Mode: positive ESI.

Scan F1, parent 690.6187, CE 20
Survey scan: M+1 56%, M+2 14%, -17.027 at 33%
107.0783;6.8,
109.1019;8.4 C8H13+,
121.1085;12.1,
123.1164;17.8 C9H15+,
133.0985;10.8,
135.1162;15.9 C10H15+,
135.1246;6.7,
137.1360;7.9,
147.1176;14.0 C11H15+,
149.1302;14.4,
161.1337;21.5 C12H17+,
175.1458;13.1,
177.1607;8.7,
187.1485;6.3 C14H19+,
189.1601;10.4,
193.1901;6.6,
203.1770;9.0,
204.1961;15.2 C11H26NO2+,
215.1734;7.5,
229.1898;9.4,
265.2242;11.8,
271.2393;8.7 C20H31+,
297.2605;15.7 C22H33+,
313.2833;9.2,
395.3646;100.0 C29H47+,
396.3680;17.6,
397.2975;17.2,
575.4943;8.8
Assignment: Likely the lipid CE 20:4 (C47H76O2, [M+NH4]+). It comes off at 8.6 min.

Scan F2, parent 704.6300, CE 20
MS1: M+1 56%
107.0834;8.3,
109.0983;13.4,
109.1062;9.3,
111.1178;12.6 C8H15+,
121.0959;11.8,
121.1045;15.4,
123.1195;14.8,
135.1151;12.3 C10H15+,
137.1300;9.6,
147.1149;9.7,
149.1278;38.9,
161.1317;10.5 C12H17+,
163.1527;18.9,
173.1307;14.0 C13H17+,
175.1489;19.8 C13H19+,
177.1576;8.5,
177.1647;14.3 C13H21+,
177.2057;7.8,
191.1771;28.4,
201.1637;7.8 C15H21+,
203.1787;42.4 C15H23+,
204.1868;12.7,
205.1896;13.1,
217.1969;29.8 C16H25+,
285.2572;11.1 C21H33+,
409.3857;100.0 C30H49+,
410.3810;27.5 C29H48N+,
704.6199;10.7
Assignment: Ion formula C48H82NO2+; adduct and structure open. A better scan would help confirm this. It comes off at 8.6 min.

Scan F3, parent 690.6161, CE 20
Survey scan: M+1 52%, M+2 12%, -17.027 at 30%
109.1014;18.0 C8H13+,
109.1083;13.3,
121.1033;25.1,
123.1170;16.4 C9H15+,
135.1140;22.0,
145.0981;14.4,
147.1156;16.6 C11H15+,
147.1233;13.2,
149.1318;31.7 C11H17+,
159.1144;19.7,
163.1531;30.8,
173.1323;14.5 C13H17+,
175.1545;26.4,
189.1621;32.1 C14H21+,
189.1710;26.6,
203.1829;13.3,
215.1769;16.3,
215.1881;19.1,
229.1952;20.9 C17H25+,
243.2149;19.6,
255.2178;28.6,
258.2312;16.1,
279.2314;45.4 C18H31O2+,
285.2679;24.2,
287.2747;18.8 C21H35+,
297.2618;20.8,
327.2958;31.1,
395.3754;100.0
Assignment: Ion formula C47H80NO2+; adduct and structure open. A better scan would help confirm this. It comes off at 8.6 min.

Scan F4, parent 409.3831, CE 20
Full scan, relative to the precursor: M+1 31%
105.0697;26.3 C8H9+,
107.0868;59.5 C8H11+,
107.0959;9.2,
109.1031;92.4,
110.1059;10.4,
119.0885;20.9,
121.1014;81.8,
123.1165;100.0 C9H15+,
133.1008;34.9 C10H13+,
134.1076;13.6,
135.1166;77.5 C10H15+,
136.1173;16.0,
137.1339;10.2 C10H17+,
145.0999;10.5 C11H13+,
149.1375;31.7,
161.1327;41.8 C12H17+,
175.1477;9.0 C13H19+,
177.1684;19.6,
187.1532;15.8,
189.1573;17.7,
189.1701;13.4,
191.1804;21.5 C14H23+,
203.1695;41.5,
217.1912;9.5,
219.2183;10.2,
231.2126;13.3 C17H27+,
257.2245;15.4 C19H29+,
409.3831;17.8 C30H49+ precursor
Assignment: Ion formula C30H49+; adduct and structure open. A better scan would help confirm this. It comes off at 8.6 min.

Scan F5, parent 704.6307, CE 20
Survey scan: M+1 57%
105.0660;8.7,
107.0882;10.2,
109.0999;28.1 C8H13+,
109.1071;16.6,
121.0983;12.6,
121.1045;10.5,
123.1192;19.5,
135.1136;44.3,
137.1358;15.6,
147.1154;13.4 C11H15+,
149.1323;21.8 C11H17+,
149.1392;18.4,
161.1340;22.5 C12H17+,
163.1486;23.5 C12H19+,
177.1600;8.9,
177.1697;9.1,
189.1502;10.9,
191.1806;63.8 C14H23+,
192.1826;20.7,
203.1787;52.3 C15H23+,
204.1807;14.8,
205.1936;27.2 C15H25+,
217.1961;29.0 C16H25+,
257.2250;9.1 C19H29+,
287.2737;13.7 C21H35+,
367.3428;8.1,
409.3801;100.0 C30H49+,
410.3871;65.9
Assignment: Ion C48H82NO2+, likely [M+NH4]+ of C48H78O2; structure open. A better scan would help confirm this. It comes off at 8.6 min.
Structure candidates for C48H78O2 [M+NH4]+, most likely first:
  CCC=CCC=CCC=CCCCCCCCC(=O)OC1CCC2(C)C3=C(CCC2C1(C)C)C1(C)CCC(C(C)CCC=C(C)C)C1(C)CC3 (0.13)
  CCC=CCC=CCC=CCCCCCCCC(=O)OC1CCC23CC24CCC2(C)C(C(C)CCC=C(C)C)CCC2(C)C4CCC3C1(C)C (0.08)
  CCC=CCC=CCC=CCCCCCCCC(=O)OC1CCC2(C)C(CCC3(C)C2CC=C2C4C(C)C(C)CCC4(C)CCC23C)C1(C)C (0.04)
  not listed (0.75)

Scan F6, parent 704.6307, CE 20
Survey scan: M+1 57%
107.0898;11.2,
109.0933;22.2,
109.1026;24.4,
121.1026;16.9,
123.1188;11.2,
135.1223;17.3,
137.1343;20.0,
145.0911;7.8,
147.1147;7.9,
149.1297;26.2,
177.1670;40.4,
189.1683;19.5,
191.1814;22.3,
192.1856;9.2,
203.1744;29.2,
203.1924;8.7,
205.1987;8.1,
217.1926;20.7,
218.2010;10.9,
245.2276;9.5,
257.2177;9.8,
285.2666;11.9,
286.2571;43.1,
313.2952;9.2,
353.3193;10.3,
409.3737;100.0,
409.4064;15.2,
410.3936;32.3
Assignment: Ion formula C48H82NO2+; adduct and structure open. A better scan would help confirm this. Some main peaks are unassigned, so the spectrum may be mixed. It comes off at 8.6 min.

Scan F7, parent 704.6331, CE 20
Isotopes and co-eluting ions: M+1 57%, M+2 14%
107.0849;12.8 C8H11+,
109.1036;61.6,
121.1025;25.8,
123.1185;39.0 C9H15+,
133.0981;18.4,
135.1193;27.8,
137.1349;17.6,
147.1195;21.8,
149.1341;76.5 C11H17+,
151.1525;9.3,
161.1375;17.9,
163.1472;34.5 C12H19+,
175.1504;11.9,
177.1628;22.5 C13H21+,
189.1660;13.2,
191.1805;44.3 C14H23+,
192.1845;9.2,
203.1770;65.8,
203.1896;13.8,
204.1797;11.2,
205.1950;25.9 C15H25+,
217.1965;34.9 C16H25+,
219.2156;10.4,
231.2139;13.1,
243.2014;12.6,
409.3779;100.0,
409.4006;44.0 C27H53O2+,
410.3915;29.9
Assignment: Ion C48H82NO2+, likely [M+NH4]+ of C48H78O2; structure open. A better scan would help confirm this. It comes off at 8.7 min.
Structure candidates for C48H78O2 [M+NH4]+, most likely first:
  CCC=CCC=CCC=CCCCCCCCC(=O)OC1CCC2(C)C3=C(CCC2C1(C)C)C1(C)CCC(C(C)CCC=C(C)C)C1(C)CC3 (0.13)
  CCC=CCC=CCC=CCCCCCCCC(=O)OC1CCC23CC24CCC2(C)C(C(C)CCC=C(C)C)CCC2(C)C4CCC3C1(C)C (0.08)
  CCC=CCC=CCC=CCCCCCCCC(=O)OC1CCC2(C)C(CCC3(C)C2CC=C2C4C(C)C(C)CCC4(C)CCC23C)C1(C)C (0.04)
  not listed (0.75)

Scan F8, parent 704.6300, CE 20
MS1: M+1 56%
107.0823;15.3,
109.1015;37.6 C8H13+,
119.0835;9.2,
121.0973;22.1,
123.1143;22.6,
135.1123;23.4,
135.1219;12.6,
137.1326;24.7 C10H17+,
147.1168;9.4 C11H15+,
149.1354;38.5,
151.1493;9.5 C11H19+,
163.1485;22.3 C12H19+,
189.1642;12.9 C14H21+,
191.1755;15.6,
191.1877;22.7,
203.1760;36.2,
203.1898;39.5,
205.1907;17.1,
205.2011;29.9,
206.2024;8.4,
215.1777;14.1 C16H23+,
217.1935;25.0 C16H25+,
219.2126;25.1 C16H27+,
231.2065;10.3,
236.8849;17.8,
299.2563;23.0,
409.3804;100.0 C30H49+,
410.3822;48.0
Assignment: Ion formula C48H82NO2+; adduct and structure open. A better scan would help confirm this. It comes off at 8.6 min.

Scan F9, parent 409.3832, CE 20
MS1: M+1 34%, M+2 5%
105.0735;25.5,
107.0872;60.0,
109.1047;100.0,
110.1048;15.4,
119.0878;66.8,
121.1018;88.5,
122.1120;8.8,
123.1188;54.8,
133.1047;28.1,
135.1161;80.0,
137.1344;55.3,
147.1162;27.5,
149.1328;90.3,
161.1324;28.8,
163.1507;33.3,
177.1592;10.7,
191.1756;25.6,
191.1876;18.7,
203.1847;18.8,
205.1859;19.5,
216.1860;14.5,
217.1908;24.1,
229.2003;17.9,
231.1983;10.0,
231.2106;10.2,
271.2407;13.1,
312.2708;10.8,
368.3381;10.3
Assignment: Best ion formula, uncertain: C30H49+. A better scan would help confirm this. Some main peaks are unassigned, so the spectrum may be mixed. It comes off at 8.6 min.

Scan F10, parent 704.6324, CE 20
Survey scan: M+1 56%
107.0885;37.1,
109.0929;21.9,
109.1009;53.1 C8H13+,
123.1159;22.4 C9H15+,
135.1031;16.7,
135.1168;54.7 C10H15+,
137.1314;27.1 C10H17+,
147.1216;22.9,
149.1323;51.1 C11H17+,
161.1372;15.0,
163.1451;33.4,
163.1543;15.7,
175.1488;20.3 C13H19+,
176.1523;13.0,
177.1333;16.6,
177.1680;18.2,
189.1636;24.6 C14H21+,
191.1803;72.5 C14H23+,
192.1796;17.8,
203.1626;14.9,
203.1807;62.1 C15H23+,
205.1926;58.6,
217.1874;26.0,
217.1963;57.2 C16H25+,
231.2229;15.1,
245.2256;20.2 C18H29+,
409.3790;100.0 C30H49+,
410.3855;59.4
Assignment: Best ion formula, uncertain: C48H82NO2+. It comes off at 8.7 min.

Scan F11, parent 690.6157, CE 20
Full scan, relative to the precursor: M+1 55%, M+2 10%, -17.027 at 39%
107.0870;11.6 C8H11+,
109.0999;17.1 C8H13+,
111.1220;11.4,
123.1199;27.5,
133.1061;11.5,
135.1172;17.1 C10H15+,
137.1348;12.4,
138.1322;36.1,
161.1360;15.1,
173.1321;8.9 C13H17+,
175.1472;23.8 C13H19+,
176.1589;8.6,
177.1644;13.3 C13H21+,
189.1666;13.6,
215.1804;14.3 C16H23+,
241.2086;9.0,
245.2310;10.4,
255.2142;13.5,
279.2379;14.1,
297.2534;28.8,
297.2686;14.3,
311.2715;10.4 C23H35+,
313.2814;10.0,
368.3212;9.1,
395.3643;100.0 C29H47+,
396.3658;12.1,
575.5029;12.1,
673.5816;11.2
Assignment: Likely the lipid CE 20:4 (C47H76O2, [M+NH4]+). It comes off at 8.6 min.

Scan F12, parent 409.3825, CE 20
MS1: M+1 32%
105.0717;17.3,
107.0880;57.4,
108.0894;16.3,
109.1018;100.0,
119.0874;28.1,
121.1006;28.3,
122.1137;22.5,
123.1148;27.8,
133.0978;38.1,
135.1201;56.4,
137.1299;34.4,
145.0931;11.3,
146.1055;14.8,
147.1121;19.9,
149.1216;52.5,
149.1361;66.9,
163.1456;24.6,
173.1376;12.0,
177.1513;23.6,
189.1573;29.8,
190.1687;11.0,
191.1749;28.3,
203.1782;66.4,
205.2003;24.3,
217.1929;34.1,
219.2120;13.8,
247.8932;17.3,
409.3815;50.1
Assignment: Ion formula C30H49+; adduct and structure open. Some main peaks are unassigned, so the spectrum may be mixed. It comes off at 8.6 min.

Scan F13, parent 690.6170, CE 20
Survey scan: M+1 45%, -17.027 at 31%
107.0883;13.3,
109.0591;12.8,
109.1003;27.6 C8H13+,
121.1014;17.5,
122.1061;9.2,
131.0900;9.1,
135.1127;20.4,
147.1169;10.5 C11H15+,
149.1348;19.2,
159.1248;16.3,
161.1323;18.1 C12H17+,
163.1461;16.0,
173.1322;9.7 C13H17+,
175.1533;18.3,
201.1689;10.0,
213.1594;10.8,
215.1773;9.3 C16H23+,
217.1917;12.5,
257.2226;10.1,
257.2334;31.4,
279.2184;17.4,
285.2549;10.0 C21H33+,
297.2632;21.8,
298.2653;12.4,
313.2928;13.9,
395.3759;100.0,
396.3746;13.9,
577.5264;10.9
Assignment: Ion formula C47H80NO2+; adduct and structure open. A better scan would help confirm this. It comes off at 8.6 min.

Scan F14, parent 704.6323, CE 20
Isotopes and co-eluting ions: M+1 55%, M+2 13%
108.0904;6.5,
109.1034;29.6,
123.1178;13.8 C9H15+,
133.1008;10.7 C10H13+,
135.1215;26.6,
139.9639;5.8,
147.1189;21.6,
149.1320;29.9 C11H17+,
161.1339;9.9 C12H17+,
175.1501;6.9 C13H19+,
177.1536;7.0,
177.1647;27.0 C13H21+,
189.1662;12.8,
191.1793;28.8 C14H23+,
203.1821;46.2,
204.1809;5.7,
205.1957;17.6 C15H25+,
217.2003;17.6,
219.2097;12.6 C16H27+,
232.2057;5.7 C16H26N+,
271.2411;6.9 C20H31+,
285.2540;6.3,
297.2598;6.7 C22H33+,
299.2703;7.9 C22H35+,
339.3086;7.7,
409.3832;100.0 C30H49+,
410.3878;49.1,
411.3918;12.6
Assignment: Ion C48H82NO2+, likely [M+NH4]+ of C48H78O2; structure open. A better scan would help confirm this. It comes off at 8.6 min.
Structure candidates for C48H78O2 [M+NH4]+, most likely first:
  CCC=CCC=CCC=CCCCCCCCC(=O)OC1CCC2(C)C3=C(CCC2C1(C)C)C1(C)CCC(C(C)CCC=C(C)C)C1(C)CC3 (0.13)
  CCC=CCC=CCC=CCCCCCCCC(=O)OC1CCC23CC24CCC2(C)C(C(C)CCC=C(C)C)CCC2(C)C4CCC3C1(C)C (0.08)
  CCC=CCC=CCC=CCCCCCCCC(=O)OC1CCC2(C)C(CCC3(C)C2CC=C2C4C(C)C(C)CCC4(C)CCC23C)C1(C)C (0.04)
  not listed (0.75)

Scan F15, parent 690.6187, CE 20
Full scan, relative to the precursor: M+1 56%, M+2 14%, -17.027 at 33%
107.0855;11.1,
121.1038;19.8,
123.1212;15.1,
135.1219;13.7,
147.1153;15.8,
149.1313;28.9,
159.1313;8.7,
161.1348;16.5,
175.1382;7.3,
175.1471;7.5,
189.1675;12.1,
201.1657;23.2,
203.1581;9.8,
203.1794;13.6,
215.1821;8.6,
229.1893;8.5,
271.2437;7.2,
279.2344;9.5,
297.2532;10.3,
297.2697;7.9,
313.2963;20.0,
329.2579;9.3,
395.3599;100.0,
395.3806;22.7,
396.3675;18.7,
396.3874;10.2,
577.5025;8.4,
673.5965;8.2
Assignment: Best ion formula, uncertain: C47H80NO2+. Some main peaks are unassigned, so the spectrum may be mixed. It comes off at 8.6 min.

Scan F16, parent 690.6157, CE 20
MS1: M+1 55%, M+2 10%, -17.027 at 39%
109.0881;12.0,
109.0994;7.5 C8H13+,
109.1070;6.2,
121.1030;12.1,
123.1190;18.8,
123.1251;7.6,
125.1359;6.7,
133.1038;8.3,
137.1311;8.9 C10H17+,
147.1124;11.0,
149.1392;7.3,
161.1343;12.1 C12H17+,
173.1376;8.1,
187.0861;18.4,
201.1667;6.5,
215.1779;19.2 C16H23+,
234.2184;6.9,
241.1966;7.5 C18H25+,
257.2310;6.3,
297.2385;19.5,
297.2625;18.1,
311.2720;6.3 C23H35+,
395.3718;100.0 C29H47+,
396.3591;14.2 C28H46N+,
396.3798;12.9 C25H50NO2+,
575.3932;10.1,
575.4733;10.1,
674.5740;7.2
Assignment: Ion C47H80NO2+, likely [M+NH4]+ of C47H76O2; structure open. It comes off at 8.6 min.
Structure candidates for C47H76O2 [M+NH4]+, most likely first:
  CCC=CCC=CCC=CCCCCCCCCC(=O)OC1CCC2(C)C(=CCC3C2CCC2(C)C(C(C)C=CC(C)C(C)C)CCC32)C1 (0.15)
  CCC=CCC=CCC=CCC=CCCCCCC(=O)OC1CCC2(C)C(=CCC3C2CCC2(C)C(C(C)CCC(C)C(C)C)CCC32)C1 (0.10)
  SE 29:2/18:3, CCC=CCC=CCC=CCCCCCCCC(=O)OC1CCC2(C)C(=CCC3C2CCC2(C)C(C(C)C=CC(CC)C(C)C)CCC32)C1 (0.07)
  CCC=CCC=CCC=CCCCCCCCC(=O)OC1CCC2(C)C(=CCC3C2CCC2(C)C(C(C)CCC(CC)=C(C)C)CCC32)C1 (0.06)
  not listed (0.62)

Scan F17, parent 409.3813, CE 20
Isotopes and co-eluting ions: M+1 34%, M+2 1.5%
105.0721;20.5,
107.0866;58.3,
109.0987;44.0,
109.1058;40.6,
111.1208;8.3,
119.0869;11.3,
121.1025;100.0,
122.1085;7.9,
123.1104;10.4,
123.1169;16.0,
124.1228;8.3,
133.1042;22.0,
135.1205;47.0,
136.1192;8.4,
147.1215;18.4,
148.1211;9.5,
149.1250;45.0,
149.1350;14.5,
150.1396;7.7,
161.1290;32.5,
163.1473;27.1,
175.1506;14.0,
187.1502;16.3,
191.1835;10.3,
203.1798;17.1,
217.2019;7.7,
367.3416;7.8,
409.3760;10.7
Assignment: Best ion formula, uncertain: C30H49+. Some main peaks are unassigned, so the spectrum may be mixed. It comes off at 8.7 min.

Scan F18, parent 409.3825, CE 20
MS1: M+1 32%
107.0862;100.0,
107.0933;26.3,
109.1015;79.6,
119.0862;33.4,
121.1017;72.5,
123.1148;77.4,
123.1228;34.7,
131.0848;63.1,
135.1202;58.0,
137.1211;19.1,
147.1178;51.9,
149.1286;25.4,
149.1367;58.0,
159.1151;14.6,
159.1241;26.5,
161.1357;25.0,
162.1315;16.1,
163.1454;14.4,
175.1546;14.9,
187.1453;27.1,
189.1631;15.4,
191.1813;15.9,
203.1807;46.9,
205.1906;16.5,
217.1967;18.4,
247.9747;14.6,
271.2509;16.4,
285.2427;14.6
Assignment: Best ion formula, uncertain: C30H49+. Some main peaks are unassigned, so the spectrum may be mixed. It comes off at 8.6 min.

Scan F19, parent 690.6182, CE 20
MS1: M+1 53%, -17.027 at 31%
107.0875;8.5,
109.0935;12.4,
109.0995;10.2 C8H13+,
111.1156;9.6 C8H15+,
123.1173;19.6 C9H15+,
131.0876;19.6,
135.1178;9.2 C10H15+,
137.1375;16.9,
147.1149;12.3,
149.1376;16.5,
159.1156;8.9 C12H15+,
161.1327;16.2 C12H17+,
163.1494;13.2 C12H19+,
175.1385;15.3,
175.1490;8.1 C13H19+,
199.1467;9.1 C15H19+,
201.1704;8.3,
205.1598;11.7 C14H21O+,
213.1651;12.5 C16H21+,
215.1816;8.6 C16H23+,
241.2048;10.8,
257.2121;19.9,
257.2260;8.2 C19H29+,
297.2621;10.7,
311.2731;9.8 C23H35+,
395.3356;12.8,
395.3650;100.0 C29H47+,
396.3748;43.8
Assignment: Tentatively the lipid CE 20:4 (C47H76O2, [M+NH4]+). It comes off at 8.6 min.

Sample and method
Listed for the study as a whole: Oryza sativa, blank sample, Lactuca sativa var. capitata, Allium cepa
Acquired on: Waters Xevo G2 Q-Tof
Sample: tissue: leaf, stem; organism: Cucurbita maxima; cultivar: Tsurunashiyakko
Project: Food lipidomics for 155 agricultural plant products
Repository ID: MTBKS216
